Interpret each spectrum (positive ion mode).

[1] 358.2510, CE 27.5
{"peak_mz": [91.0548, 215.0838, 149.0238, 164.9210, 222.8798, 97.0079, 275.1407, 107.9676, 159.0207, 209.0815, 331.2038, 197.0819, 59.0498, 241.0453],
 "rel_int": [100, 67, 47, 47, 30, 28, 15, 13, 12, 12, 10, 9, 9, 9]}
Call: Low-mass fragments fit 91.0548 C7H7+, 59.0498 C3H7O+. Formula candidates: C19H37NO3P+, score 0.44. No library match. The spectrum may be mixed. Elutes at 502 s.

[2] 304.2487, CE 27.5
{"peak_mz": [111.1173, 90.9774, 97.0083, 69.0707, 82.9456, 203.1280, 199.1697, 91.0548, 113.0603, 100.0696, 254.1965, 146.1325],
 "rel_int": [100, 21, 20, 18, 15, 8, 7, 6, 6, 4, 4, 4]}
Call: [M+NH4]+ of C16H30O4, probably 2,2,4-Trimethyl-1,3-pentadienol diisobutyrate, CC(C)C(=O)OCC(C)(C)C(OC(=O)C(C)C)C(C)C. Estimated probability 0.86. Elutes at 502 s.
Peak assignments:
- 69.0707 = C5H9+
- 91.0548 = C7H7+
- 111.1173 = C8H15+
- 113.0603 = C6H9O2+
- 199.1697 = C12H23O2+
- 203.1280 = C10H19O4+
Chance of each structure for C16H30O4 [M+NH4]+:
- 2,2,4-Trimethyl-1,3-pentadienol diisobutyrate, CC(C)C(=O)OCC(C)(C)C(OC(=O)C(C)C)C(C)C: 0.86
- (3-butanoyloxy-2,2,4-trimethylpentyl) butanoate, CCCC(=O)OCC(C)(C)C(OC(=O)CCC)C(C)C: 0.04
- none of these: 0.10

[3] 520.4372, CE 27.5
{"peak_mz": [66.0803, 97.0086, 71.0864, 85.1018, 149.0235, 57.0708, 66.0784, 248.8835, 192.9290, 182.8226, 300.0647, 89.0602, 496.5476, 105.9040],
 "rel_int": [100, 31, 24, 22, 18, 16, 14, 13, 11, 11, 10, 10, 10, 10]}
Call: Ion formula probably C32H58NO4+. This scan alone may not settle the call. Much of the strong signal is not assigned to this ion. Elutes at 502 s.

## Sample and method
Organism or sample type: Homo sapiens
Mass spectrometer: Thermo Q Exactive Orbitrap
Preparation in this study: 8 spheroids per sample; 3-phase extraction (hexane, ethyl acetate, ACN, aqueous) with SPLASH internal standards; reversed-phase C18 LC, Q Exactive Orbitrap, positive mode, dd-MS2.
Strain: TERT-hWA
Time: day 19
Extract: hexane phase
Method: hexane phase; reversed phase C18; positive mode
Treatment: adipogenic differentiation cocktail
Material: Adipocyte spheroids
Data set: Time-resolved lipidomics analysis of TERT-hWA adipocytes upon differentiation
